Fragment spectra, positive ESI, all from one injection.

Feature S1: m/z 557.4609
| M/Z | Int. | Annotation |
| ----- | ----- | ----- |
| 95.0866 | 4 | C7H11+ |
| 105.0714 | 3 | C8H9+ |
| 119.0861 | 6 | C9H11+ |
| 131.0859 | 3 | C10H11+ |
| 133.1024 | 4 | C10H13+ |
| 145.1024 | 4 | C11H13+ |
| 147.1175 | 4 | C11H15+ |
| 161.1340 | 7 | C12H17+ |
| 173.1340 | 3 | C13H17+ |
| 175.1492 | 7 | C13H19+ |
| 187.1495 | 5 | C14H19+ |
| 189.1649 | 3 | C14H21+ |
| 201.1652 | 3 | C15H21+ |
| 231.2123 | 3 | C17H27+ |
| 265.2176 | 3 | C17H29O2+ |
| 279.2342 | 6 | C18H31O2+ |
| 303.2350 | 5 | C20H31O2+ |
| 317.2505 | 6 | C21H33O2+ |
| 331.2671 | 4 |  |
| 387.3299 | 3 |  |
| 401.3466 | 4 |  |
| 415.3602 | 4 | C28H47O2+ |
| 487.3809 | 3 | C31H51O4+ |
| 521.4401 | 11 | C36H57O2+ |
| 522.4423 | 4 |  |
| 539.4499 | 11 | C36H59O3+ |
| 540.4553 | 5 |  |
| 557.4608 | 100 | C36H61O4+ precursor |
Annotation: Ion formula probably C36H61O4+. Eluted at 7.1 min.

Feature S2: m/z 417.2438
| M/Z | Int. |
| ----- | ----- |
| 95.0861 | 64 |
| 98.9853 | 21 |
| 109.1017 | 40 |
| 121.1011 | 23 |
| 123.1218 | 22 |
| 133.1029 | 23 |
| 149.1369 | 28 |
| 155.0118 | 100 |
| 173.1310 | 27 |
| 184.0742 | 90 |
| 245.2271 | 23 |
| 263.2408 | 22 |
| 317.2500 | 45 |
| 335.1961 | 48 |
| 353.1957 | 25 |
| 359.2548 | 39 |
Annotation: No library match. Formula: undetermined. Small ions: 121.1011 C9H13+, 109.1017 C8H13+, 95.0861 C7H11+. Eluted at 7.2 min.

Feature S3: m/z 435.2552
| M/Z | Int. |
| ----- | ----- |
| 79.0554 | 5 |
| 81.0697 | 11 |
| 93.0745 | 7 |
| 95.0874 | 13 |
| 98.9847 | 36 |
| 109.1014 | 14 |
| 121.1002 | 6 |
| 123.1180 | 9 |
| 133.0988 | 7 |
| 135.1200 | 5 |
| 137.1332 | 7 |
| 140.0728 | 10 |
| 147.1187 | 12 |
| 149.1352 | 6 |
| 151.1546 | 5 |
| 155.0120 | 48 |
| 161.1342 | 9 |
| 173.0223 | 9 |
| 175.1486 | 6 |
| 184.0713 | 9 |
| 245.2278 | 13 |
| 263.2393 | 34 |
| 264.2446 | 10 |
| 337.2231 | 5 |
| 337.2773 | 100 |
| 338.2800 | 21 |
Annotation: Ion formula probably C21H40O7P+. This scan alone may not settle the call. Eluted at 7.2 min.

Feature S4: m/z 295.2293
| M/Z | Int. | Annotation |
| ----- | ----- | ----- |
| 79.0551 | 32 | C6H7+ |
| 81.0708 | 26 | C6H9+ |
| 91.0553 | 23 | C7H7+ |
| 93.0707 | 58 | C7H9+ |
| 95.0506 | 16 | C6H7O+ |
| 95.0871 | 31 |  |
| 97.0651 | 16 | C6H9O+ |
| 99.0814 | 9 | C6H11O+ |
| 105.0446 | 14 |  |
| 105.0703 | 23 | C8H9+ |
| 107.0498 | 10 | C7H7O+ |
| 107.0872 | 31 |  |
| 109.0653 | 10 | C7H9O+ |
| 109.1022 | 23 | C8H13+ |
| 119.0865 | 34 | C9H11+ |
| 121.1031 | 26 |  |
| 133.1022 | 39 | C10H13+ |
| 135.1182 | 40 | C10H15+ |
| 147.1176 | 13 | C11H15+ |
| 149.1311 | 12 |  |
| 151.1126 | 100 | C10H15O+ |
| 153.1293 | 24 |  |
| 161.1338 | 36 | C12H17+ |
| 163.1127 | 18 | C11H15O+ |
| 165.1267 | 14 | C11H17O+ |
| 179.1447 | 91 | C12H19O+ |
| 180.1500 | 9 |  |
| 277.2176 | 25 | C18H29O2+ |
Annotation: Ion C18H31O3+, likely [M+H]+ of C18H30O3; structure open. Eluted at 7.2 min.

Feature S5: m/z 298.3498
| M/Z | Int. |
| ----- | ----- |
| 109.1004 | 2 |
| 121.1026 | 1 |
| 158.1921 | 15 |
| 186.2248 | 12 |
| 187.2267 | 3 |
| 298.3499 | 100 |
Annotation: Ion formula probably C20H44N+. This scan alone may not settle the call. Eluted at 7.4 min.

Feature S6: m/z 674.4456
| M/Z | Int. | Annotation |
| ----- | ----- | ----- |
| 125.0014 | 3 |  |
| 184.0754 | 100 | C12H10NO+ |
| 185.0766 | 7 |  |
| 238.1825 | 6 | C14H24NO2+ |
| 346.2753 | 15 | C22H36NO2+ |
| 347.2803 | 4 |  |
| 351.2528 | 9 | C21H35O4+ |
| 672.4395 | 5 |  |
| 672.9447 | 3 |  |
| 674.4440 | 10 |  |
Annotation: Ion formula probably C35H65NO9P+. Likely class: Glycerophospholipids. Eluted at 7.7 min.

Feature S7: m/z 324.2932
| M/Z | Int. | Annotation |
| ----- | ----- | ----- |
| 62.0605 | 14 | C2H8NO+ |
| 67.0572 | 13 |  |
| 79.0550 | 10 | C6H7+ |
| 81.0707 | 39 | C6H9+ |
| 83.0887 | 13 |  |
| 91.0557 | 13 | C7H7+ |
| 93.0708 | 35 | C7H9+ |
| 95.0867 | 79 | C7H11+ |
| 97.0669 | 10 |  |
| 98.0600 | 8 | C5H8NO+ |
| 105.0713 | 16 | C8H9+ |
| 107.0865 | 23 | C8H11+ |
| 109.1024 | 39 | C8H13+ |
| 119.0846 | 8 | C9H11+ |
| 121.1027 | 16 | C9H13+ |
| 123.1183 | 18 | C9H15+ |
| 133.1039 | 27 |  |
| 135.1179 | 11 | C10H15+ |
| 147.1185 | 23 | C11H15+ |
| 149.1345 | 11 |  |
| 151.1451 | 8 |  |
| 161.1357 | 11 |  |
| 163.1493 | 9 | C12H19+ |
| 263.2382 | 18 | C18H31O+ |
| 306.2823 | 100 | C20H36NO+ |
| 307.2648 | 26 | C20H35O2+ |
| 308.2660 | 13 |  |
| 324.2929 | 21 | C20H38NO2+ precursor |
Annotation: Ion C20H38NO2+, likely [M+H]+ of C20H37NO2; structure open. Eluted at 7.7 min.

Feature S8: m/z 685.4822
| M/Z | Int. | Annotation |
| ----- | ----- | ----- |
| 86.0980 | 4 |  |
| 168.1397 | 3 |  |
| 184.0744 | 5 |  |
| 186.1504 | 10 | C10H20NO2+ |
| 196.1351 | 100 | C11H18NO2+ |
| 197.1398 | 15 |  |
| 214.1464 | 59 | C14H18N2+• |
| 215.1484 | 11 |  |
| 314.1995 | 20 |  |
| 315.2037 | 4 |  |
| 427.2839 | 20 | C22H39N2O6+ |
| 428.2870 | 5 |  |
| 527.3378 | 38 |  |
| 528.3435 | 11 |  |
| 529.3388 | 2 |  |
| 612.4234 | 3 |  |
| 640.4233 | 38 | C33H58N3O9+ |
| 641.4257 | 14 |  |
| 642.4267 | 4 |  |
| 685.4799 | 18 | C35H65N4O9+ precursor |
Annotation: Tentatively Enniatin I, CCC(C)C1OC(=O)C(C(C)C)N(C)C(=O)C(C(C)C)OC(=O)C(C(C)C)N(C)C(=O)C(C(C)CC)OC(=O)C(C(C)C)N(C)C1=O or a related isomer (C35H61N3O9, [M+NH4]+). Likely class: Peptidomimetics. Eluted at 7.9 min.

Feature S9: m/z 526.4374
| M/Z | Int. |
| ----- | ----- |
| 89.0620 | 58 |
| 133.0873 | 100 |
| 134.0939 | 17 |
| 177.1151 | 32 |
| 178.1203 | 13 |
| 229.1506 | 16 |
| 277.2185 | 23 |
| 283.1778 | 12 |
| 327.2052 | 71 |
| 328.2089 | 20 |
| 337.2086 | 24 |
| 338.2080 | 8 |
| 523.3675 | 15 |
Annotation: Ion formula probably C27H60NO8+. This scan alone may not settle the call. Eluted at 8.1 min.

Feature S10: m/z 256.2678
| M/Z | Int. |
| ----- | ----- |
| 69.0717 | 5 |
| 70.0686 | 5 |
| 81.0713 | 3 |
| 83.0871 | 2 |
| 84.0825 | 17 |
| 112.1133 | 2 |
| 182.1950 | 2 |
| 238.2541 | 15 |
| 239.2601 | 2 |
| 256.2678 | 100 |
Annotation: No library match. Formula: undetermined. Eluted at 9.3 min.

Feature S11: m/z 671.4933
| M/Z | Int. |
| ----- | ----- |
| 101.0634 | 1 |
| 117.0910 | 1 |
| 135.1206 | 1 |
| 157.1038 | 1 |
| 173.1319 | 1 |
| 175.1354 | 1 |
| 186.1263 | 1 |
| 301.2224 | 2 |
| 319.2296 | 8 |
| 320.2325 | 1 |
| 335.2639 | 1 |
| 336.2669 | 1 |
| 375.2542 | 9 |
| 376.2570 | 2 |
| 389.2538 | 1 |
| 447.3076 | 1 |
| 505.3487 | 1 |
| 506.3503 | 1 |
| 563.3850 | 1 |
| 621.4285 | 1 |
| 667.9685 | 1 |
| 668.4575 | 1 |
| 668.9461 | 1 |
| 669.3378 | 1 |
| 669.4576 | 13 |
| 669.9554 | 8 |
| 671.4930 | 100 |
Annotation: Ion formula probably C39H68NaO7+. This scan alone may not settle the call. Eluted at 9.3 min.

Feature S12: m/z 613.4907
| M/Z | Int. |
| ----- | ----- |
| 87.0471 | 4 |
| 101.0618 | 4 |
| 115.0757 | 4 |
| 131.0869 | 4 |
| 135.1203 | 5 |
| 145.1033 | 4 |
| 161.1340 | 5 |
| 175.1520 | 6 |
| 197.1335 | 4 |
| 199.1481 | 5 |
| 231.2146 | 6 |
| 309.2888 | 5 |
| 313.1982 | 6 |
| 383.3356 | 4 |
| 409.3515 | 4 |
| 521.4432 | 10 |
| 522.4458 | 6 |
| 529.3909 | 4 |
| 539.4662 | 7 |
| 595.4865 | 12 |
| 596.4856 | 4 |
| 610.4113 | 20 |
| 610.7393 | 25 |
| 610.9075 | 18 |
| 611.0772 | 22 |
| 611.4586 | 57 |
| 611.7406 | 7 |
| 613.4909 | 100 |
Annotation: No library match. Formula: undetermined. Small ions: 161.1340 C12H17+, 131.0869 C10H11+. Eluted at 9.3 min.

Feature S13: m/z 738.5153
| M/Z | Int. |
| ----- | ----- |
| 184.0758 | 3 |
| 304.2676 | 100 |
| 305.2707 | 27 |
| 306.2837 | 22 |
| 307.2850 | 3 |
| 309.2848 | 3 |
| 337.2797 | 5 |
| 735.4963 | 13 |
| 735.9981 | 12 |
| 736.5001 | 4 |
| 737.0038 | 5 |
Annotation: Ion formula probably C41H73NO8P+. This scan alone may not settle the call. Some main peaks are unassigned, so the spectrum may be mixed. Eluted at 9.4 min.

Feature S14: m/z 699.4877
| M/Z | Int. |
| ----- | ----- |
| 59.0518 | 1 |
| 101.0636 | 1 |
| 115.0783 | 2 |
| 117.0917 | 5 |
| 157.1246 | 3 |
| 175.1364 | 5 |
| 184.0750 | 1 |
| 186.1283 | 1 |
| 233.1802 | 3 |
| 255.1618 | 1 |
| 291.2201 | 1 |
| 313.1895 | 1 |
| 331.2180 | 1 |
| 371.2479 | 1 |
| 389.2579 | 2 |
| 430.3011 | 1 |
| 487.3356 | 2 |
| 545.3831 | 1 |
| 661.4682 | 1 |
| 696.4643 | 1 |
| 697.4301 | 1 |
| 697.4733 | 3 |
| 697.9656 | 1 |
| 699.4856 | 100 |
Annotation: Ion formula probably C40H68NaO8+. This scan alone may not settle the call. Eluted at 9.5 min.

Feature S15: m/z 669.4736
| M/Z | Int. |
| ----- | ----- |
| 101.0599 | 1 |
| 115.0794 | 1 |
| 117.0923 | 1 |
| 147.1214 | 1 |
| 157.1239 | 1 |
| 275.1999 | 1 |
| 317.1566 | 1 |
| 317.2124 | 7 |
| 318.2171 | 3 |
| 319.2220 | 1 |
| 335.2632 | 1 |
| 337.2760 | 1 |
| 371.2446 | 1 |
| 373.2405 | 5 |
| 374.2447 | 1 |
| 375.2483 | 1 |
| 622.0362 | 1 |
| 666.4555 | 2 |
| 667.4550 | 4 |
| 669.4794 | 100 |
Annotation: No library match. Formula: undetermined. Small ions: 157.1239 C9H17O2+, 117.0923 C6H13O2+. Eluted at 9.5 min.

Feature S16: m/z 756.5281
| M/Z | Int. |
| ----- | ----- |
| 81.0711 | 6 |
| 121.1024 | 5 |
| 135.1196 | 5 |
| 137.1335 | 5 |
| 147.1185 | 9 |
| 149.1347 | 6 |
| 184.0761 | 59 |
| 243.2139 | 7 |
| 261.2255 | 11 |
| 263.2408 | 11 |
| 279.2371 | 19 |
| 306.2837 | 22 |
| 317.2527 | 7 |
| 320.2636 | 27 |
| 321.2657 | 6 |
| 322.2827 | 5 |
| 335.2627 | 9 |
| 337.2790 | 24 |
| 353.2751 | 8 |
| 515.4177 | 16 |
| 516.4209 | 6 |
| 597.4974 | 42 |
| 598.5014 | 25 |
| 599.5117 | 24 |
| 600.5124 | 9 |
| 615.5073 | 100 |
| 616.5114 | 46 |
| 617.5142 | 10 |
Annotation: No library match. Formula: undetermined. Neutral losses: C2H8NO4P to 615.5073. Small ions: 137.1335 C10H17+, 121.1024 C9H13+, 81.0711 C6H9+. Eluted at 9.6 min.

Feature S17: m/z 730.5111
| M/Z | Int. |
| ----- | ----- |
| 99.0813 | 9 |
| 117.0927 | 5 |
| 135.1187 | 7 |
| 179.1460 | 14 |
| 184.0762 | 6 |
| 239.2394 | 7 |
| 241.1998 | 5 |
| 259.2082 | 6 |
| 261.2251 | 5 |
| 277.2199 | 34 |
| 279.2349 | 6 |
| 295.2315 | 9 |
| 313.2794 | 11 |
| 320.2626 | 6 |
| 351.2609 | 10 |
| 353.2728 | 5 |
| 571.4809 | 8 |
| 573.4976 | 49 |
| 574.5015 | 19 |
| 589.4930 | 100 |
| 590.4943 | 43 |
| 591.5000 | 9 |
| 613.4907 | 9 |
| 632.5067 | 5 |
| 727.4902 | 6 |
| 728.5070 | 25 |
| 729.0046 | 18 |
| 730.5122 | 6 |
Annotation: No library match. Formula: undetermined. Neutral losses: C2H8NO4P to 589.4930. Small ions: 99.0813 C6H11O+. Eluted at 9.6 min.

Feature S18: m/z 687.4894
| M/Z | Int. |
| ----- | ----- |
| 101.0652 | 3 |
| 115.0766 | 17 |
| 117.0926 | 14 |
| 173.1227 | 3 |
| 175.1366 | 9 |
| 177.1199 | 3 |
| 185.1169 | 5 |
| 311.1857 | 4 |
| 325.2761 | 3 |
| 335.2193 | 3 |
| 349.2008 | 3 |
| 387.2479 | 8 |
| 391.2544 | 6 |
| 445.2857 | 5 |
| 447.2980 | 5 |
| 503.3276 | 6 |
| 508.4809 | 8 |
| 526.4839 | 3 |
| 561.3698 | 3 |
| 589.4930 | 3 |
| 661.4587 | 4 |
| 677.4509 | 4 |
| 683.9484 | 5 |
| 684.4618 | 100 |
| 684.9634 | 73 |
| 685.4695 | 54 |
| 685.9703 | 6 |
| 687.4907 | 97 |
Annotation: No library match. Formula: undetermined. Small ions: 117.0926 C6H13O2+, 115.0766 C6H11O2+. Eluted at 9.6 min.

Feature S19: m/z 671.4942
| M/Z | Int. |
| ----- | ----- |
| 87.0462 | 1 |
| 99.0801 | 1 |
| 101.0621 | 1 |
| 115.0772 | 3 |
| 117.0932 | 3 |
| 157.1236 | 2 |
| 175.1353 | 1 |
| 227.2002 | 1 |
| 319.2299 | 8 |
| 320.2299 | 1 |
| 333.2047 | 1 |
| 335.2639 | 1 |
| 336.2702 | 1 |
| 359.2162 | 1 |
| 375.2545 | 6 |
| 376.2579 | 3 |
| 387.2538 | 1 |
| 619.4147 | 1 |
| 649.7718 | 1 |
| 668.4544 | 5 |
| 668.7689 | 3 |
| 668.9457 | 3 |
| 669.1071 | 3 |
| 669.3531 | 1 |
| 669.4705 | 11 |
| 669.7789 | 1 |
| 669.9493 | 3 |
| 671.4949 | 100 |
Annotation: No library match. Formula: undetermined. Small ions: 157.1236 C9H17O2+. Eluted at 9.7 min.

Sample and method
Source given for the study: food metagenome
MS platform: maXis
Method: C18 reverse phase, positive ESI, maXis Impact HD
Material: food
Extract: ethanol-water
Title: GFOP - Food - Plate1-26;28
Keywords: Food, Global FoodOmics, GFOP, Beverage
Accession: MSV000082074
